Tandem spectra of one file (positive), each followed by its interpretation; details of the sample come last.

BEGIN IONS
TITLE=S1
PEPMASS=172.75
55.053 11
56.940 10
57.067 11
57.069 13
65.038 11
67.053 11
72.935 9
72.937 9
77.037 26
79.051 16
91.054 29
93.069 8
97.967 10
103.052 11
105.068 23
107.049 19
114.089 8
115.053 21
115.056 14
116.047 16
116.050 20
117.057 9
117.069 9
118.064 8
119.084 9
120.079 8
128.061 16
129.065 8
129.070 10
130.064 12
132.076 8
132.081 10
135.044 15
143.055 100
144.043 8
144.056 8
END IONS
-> Unknown. It comes off at 823 s.

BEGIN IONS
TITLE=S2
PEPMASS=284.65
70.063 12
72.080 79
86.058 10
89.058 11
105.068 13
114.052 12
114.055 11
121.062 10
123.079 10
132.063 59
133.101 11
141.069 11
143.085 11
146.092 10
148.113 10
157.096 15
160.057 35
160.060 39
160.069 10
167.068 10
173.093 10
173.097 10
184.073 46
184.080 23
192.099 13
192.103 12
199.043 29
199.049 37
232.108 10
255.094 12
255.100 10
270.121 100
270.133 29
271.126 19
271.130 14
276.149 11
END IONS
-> Not annotated. It comes off at 823 s.

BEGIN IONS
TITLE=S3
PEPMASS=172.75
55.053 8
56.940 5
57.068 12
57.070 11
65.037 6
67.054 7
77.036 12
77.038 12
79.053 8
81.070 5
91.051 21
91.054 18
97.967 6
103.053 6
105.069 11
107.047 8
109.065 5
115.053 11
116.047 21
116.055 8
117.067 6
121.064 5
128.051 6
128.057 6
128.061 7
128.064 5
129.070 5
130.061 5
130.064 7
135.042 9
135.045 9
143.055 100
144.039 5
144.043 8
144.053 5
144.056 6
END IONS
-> Unassigned. It comes off at 823 s.

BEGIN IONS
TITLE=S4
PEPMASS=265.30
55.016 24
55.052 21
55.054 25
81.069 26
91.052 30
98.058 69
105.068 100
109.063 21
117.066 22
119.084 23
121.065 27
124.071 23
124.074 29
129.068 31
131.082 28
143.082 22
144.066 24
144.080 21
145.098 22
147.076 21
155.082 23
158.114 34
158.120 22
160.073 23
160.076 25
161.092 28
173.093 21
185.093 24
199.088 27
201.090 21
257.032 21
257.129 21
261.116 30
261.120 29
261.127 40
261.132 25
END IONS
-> Fragments with one fitting formula: 55.054 C4H7+. It comes off at 824 s.

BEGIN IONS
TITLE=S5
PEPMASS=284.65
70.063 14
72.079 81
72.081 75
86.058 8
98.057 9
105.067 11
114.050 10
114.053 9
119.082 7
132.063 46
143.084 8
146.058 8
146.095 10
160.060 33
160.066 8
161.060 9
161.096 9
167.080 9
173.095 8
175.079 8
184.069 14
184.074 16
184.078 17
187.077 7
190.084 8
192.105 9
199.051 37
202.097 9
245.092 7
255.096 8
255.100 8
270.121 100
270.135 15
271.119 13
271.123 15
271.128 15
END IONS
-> Fragments with one fitting formula: 72.081 C4H10N+. It comes off at 824 s.

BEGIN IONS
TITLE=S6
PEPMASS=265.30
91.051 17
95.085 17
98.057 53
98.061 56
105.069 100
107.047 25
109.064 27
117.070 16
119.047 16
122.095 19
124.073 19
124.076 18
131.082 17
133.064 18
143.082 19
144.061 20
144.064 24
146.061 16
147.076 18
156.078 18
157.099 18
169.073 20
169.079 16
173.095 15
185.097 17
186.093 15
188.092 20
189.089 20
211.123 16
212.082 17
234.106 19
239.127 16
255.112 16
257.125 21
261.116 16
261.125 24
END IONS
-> Unknown. It comes off at 824 s.

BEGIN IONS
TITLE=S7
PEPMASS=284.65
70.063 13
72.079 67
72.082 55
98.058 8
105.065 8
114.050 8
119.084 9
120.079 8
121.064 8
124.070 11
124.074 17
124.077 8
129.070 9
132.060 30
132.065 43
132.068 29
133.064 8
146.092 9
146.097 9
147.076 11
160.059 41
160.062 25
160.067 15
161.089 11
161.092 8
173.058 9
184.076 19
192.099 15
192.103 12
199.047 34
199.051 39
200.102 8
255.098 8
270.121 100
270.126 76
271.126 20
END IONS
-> No confident match or formula. It comes off at 824 s.

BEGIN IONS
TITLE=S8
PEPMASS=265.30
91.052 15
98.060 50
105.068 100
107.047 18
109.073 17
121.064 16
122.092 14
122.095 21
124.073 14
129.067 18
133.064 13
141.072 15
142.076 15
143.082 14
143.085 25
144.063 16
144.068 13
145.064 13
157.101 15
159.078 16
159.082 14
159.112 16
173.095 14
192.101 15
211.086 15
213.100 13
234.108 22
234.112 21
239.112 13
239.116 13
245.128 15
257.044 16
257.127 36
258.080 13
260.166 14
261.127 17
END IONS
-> Not annotated. It comes off at 825 s.

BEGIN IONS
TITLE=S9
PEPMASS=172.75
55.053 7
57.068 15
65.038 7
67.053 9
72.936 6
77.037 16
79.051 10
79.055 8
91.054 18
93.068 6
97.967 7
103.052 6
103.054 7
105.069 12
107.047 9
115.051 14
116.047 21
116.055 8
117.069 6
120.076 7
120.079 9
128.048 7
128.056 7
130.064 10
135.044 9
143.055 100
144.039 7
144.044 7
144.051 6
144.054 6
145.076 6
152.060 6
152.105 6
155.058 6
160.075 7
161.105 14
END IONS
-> No confident match or formula. It comes off at 826 s.

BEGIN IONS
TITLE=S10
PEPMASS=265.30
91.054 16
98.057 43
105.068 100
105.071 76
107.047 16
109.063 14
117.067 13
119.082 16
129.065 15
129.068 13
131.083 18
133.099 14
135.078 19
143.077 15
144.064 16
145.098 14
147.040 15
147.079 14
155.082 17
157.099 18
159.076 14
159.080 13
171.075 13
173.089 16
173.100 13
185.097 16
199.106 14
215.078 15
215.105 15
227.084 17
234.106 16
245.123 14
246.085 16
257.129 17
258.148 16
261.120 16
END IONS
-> Unassigned. It comes off at 826 s.

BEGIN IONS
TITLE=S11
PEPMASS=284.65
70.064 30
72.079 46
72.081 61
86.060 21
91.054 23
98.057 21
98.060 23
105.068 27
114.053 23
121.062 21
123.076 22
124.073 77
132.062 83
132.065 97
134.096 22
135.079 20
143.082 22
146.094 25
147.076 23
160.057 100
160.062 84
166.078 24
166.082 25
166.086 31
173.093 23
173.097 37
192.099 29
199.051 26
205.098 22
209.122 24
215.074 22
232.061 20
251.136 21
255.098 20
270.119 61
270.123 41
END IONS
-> Fragments with one fitting formula: 72.081 C4H10N+. It comes off at 826 s.

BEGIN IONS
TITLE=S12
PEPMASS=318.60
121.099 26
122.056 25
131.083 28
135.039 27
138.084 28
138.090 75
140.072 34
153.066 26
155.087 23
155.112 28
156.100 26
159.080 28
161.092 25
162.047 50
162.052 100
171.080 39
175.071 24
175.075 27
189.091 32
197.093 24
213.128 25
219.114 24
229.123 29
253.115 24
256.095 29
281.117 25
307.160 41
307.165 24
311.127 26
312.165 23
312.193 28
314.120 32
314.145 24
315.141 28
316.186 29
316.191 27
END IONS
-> Unknown. It comes off at 826 s.

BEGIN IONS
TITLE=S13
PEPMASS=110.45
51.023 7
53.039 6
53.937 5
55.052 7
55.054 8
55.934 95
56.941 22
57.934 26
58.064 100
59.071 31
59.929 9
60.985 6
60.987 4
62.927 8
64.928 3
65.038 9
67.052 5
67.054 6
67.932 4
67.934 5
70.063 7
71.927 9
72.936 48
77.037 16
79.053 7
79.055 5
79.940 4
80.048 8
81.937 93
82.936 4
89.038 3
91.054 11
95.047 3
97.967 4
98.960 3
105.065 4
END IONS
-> No annotation. It comes off at 826 s.

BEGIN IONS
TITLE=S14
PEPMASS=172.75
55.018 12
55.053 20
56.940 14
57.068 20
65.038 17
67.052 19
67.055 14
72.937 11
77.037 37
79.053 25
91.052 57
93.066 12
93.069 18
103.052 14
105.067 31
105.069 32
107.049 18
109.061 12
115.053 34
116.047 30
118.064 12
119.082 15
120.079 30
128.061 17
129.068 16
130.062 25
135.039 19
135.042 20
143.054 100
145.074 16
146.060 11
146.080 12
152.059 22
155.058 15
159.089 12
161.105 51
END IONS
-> Unknown. It comes off at 826 s.

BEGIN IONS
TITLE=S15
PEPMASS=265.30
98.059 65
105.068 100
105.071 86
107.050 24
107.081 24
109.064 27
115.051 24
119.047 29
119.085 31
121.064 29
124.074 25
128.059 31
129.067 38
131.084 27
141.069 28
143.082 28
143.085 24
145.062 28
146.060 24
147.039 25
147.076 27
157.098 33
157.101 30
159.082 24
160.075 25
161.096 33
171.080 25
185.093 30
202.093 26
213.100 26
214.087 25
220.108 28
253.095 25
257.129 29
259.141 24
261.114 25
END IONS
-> Unknown. It comes off at 826 s.

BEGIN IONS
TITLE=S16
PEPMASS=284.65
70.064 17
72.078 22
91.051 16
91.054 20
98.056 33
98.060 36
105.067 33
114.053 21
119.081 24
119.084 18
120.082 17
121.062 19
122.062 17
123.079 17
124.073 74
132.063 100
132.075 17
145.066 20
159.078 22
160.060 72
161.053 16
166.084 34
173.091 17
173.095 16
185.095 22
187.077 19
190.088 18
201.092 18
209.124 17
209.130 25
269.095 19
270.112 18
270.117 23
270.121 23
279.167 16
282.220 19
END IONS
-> No confident match or formula. It comes off at 826 s.

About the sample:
Organism listed for the study: Water
Preparation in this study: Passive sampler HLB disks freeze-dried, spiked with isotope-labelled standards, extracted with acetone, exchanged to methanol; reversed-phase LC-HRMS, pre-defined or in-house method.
Method: in-house method, reversed-phase LC-HRMS
Material: river water passive sampler extract
